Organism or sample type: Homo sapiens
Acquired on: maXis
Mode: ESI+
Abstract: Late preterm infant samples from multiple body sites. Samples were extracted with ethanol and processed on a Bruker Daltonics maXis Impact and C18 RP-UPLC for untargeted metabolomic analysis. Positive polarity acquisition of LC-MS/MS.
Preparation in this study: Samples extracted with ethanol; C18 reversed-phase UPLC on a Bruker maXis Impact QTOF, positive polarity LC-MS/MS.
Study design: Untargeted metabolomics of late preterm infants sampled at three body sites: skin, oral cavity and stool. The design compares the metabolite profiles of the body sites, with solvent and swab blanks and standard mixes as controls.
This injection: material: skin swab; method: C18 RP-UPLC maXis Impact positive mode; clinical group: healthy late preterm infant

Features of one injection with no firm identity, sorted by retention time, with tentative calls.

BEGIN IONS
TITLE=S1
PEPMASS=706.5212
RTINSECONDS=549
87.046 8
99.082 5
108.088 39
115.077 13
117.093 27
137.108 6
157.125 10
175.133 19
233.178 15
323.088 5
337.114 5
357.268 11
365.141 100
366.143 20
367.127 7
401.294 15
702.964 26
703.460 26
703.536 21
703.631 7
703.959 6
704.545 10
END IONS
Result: Best ion formula, uncertain: C41H73NO6P+. This ion alone may not settle the call.

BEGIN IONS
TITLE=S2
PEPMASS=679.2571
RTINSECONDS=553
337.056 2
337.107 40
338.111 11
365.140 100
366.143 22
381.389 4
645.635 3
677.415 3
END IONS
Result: Ranked ion formulas (unconfirmed): C40H39O10+ (score 0.27, explains 77%); C31H44NaO15+ (score 0.14, explains 80%). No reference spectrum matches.

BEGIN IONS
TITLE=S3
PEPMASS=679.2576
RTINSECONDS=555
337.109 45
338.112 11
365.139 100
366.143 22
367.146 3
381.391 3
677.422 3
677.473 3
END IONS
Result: Ranked ion formulas (unconfirmed): C33H43O15+ (score 0.37, explains 79%); C31H44NaO15+ (score 0.17, explains 79%). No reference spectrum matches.

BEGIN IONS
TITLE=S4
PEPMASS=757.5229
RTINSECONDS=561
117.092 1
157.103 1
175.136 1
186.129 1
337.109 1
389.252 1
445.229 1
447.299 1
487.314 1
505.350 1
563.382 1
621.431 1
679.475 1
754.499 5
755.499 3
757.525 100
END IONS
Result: Best ion formula, uncertain: C43H75NaO7P+. This ion alone may not settle the call.

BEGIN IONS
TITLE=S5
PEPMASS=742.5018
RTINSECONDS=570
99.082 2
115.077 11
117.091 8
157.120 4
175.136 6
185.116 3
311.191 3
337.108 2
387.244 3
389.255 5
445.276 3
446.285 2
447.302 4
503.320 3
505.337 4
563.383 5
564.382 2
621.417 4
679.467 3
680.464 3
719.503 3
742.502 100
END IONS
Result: Fragments with one fitting formula: 115.077 C6H11O2+, 99.082 C6H11O+. No formula scored well. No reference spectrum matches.

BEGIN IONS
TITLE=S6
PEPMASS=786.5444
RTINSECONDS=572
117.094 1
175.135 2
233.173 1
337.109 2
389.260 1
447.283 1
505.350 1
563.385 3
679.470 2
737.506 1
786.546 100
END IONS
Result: A weak lead: PC O-36:6, C44H78NO7P, [M+Na]+. This ion alone may not settle the call.
Fragment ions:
- 786.546: C44H78NNaO7P+ (precursor)
- 233.173: C12H25O4+
- 175.135: C9H19O3+

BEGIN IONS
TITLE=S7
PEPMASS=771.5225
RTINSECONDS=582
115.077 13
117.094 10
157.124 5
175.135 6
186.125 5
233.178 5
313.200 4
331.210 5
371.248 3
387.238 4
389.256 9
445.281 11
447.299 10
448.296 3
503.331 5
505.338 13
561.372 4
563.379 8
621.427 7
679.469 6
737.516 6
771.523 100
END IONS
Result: Fragments with one fitting formula: 115.077 C6H11O2+. No formula scored well. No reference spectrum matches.

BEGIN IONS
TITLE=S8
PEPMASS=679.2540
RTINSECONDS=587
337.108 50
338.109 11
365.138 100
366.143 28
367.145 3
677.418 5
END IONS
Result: Ranked ion formulas (unconfirmed): C40H39O10+ (score 0.14, explains 92%). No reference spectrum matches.

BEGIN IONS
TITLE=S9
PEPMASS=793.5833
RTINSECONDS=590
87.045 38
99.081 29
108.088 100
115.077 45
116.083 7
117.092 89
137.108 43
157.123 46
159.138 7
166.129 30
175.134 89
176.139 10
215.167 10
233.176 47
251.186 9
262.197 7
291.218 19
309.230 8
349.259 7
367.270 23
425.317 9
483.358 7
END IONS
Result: Fragments with one fitting formula: 137.108 C8H13N2+, 87.045 C4H7O2+. No formula scored well. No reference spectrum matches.

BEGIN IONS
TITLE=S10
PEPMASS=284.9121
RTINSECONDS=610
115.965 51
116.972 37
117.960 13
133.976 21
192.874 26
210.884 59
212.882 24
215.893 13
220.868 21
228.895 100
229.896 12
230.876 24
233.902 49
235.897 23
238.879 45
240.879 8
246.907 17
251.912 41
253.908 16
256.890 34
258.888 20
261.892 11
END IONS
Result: Likely inorganic or metal-containing ion.

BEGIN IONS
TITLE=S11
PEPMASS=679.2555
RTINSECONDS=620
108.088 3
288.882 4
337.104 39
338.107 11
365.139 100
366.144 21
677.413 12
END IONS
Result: Ranked ion formulas (unconfirmed): C40H39O10+ (score 0.30, explains 77%). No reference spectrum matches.

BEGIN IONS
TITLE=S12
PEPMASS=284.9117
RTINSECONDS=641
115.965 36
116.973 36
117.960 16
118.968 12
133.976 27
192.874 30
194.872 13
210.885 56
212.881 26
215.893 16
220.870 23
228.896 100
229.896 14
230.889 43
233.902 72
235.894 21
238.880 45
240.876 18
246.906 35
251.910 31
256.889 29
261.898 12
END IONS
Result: Likely inorganic or metal-containing ion.

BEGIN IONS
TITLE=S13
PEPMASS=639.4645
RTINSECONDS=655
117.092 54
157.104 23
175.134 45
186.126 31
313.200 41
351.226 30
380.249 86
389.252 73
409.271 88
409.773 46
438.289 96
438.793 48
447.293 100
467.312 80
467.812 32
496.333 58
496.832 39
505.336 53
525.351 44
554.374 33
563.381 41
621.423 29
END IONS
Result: No formula scored well. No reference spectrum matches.

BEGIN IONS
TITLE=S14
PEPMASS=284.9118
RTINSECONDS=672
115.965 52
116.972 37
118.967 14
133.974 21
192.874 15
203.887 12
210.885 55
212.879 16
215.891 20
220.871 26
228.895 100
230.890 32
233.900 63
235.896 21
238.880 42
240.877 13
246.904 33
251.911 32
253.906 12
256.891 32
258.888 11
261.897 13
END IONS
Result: Likely inorganic or metal-containing ion.

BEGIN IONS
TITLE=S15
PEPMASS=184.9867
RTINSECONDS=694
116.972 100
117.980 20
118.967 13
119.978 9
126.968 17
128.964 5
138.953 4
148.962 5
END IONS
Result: Likely inorganic or metal-containing ion.

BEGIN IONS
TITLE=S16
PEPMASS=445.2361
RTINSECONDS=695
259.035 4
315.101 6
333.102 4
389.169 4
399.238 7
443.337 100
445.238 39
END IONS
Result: Best ion formula, uncertain: C20H39NaO7P+. This ion alone may not settle the call. Some main peaks are unassigned, so the spectrum may be mixed.

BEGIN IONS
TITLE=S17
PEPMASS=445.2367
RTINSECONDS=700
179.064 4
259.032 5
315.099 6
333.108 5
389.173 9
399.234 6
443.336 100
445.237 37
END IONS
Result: Best ion formula, uncertain: C20H39NaO7P+. Some main peaks are unassigned, so the spectrum may be mixed.

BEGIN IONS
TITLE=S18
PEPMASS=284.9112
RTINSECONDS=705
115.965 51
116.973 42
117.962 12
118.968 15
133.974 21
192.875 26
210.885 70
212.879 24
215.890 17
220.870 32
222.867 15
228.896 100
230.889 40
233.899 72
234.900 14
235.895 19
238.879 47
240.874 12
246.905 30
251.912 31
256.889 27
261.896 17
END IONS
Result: Likely inorganic or metal-containing ion.

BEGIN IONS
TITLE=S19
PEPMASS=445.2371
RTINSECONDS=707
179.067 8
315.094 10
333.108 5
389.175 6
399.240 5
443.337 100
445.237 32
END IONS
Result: Best ion formula, uncertain: C20H39NaO7P+. Some main peaks are unassigned, so the spectrum may be mixed.

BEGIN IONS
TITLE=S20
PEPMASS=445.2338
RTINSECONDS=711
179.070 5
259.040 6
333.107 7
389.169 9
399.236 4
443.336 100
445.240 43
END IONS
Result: Best ion formula, uncertain: C20H39NaO7P+. Some main peaks are unassigned, so the spectrum may be mixed.

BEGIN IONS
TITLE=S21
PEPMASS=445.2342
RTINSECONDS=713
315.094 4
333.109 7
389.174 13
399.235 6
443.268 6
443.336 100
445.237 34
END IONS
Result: Best ion formula, uncertain: C20H39NaO7P+. Some main peaks are unassigned, so the spectrum may be mixed.

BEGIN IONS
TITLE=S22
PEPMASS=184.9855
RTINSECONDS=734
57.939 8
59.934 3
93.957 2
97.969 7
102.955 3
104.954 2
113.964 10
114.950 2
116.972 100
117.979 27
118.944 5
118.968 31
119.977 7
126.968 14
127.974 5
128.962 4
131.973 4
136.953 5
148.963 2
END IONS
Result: Likely inorganic or metal-containing ion.
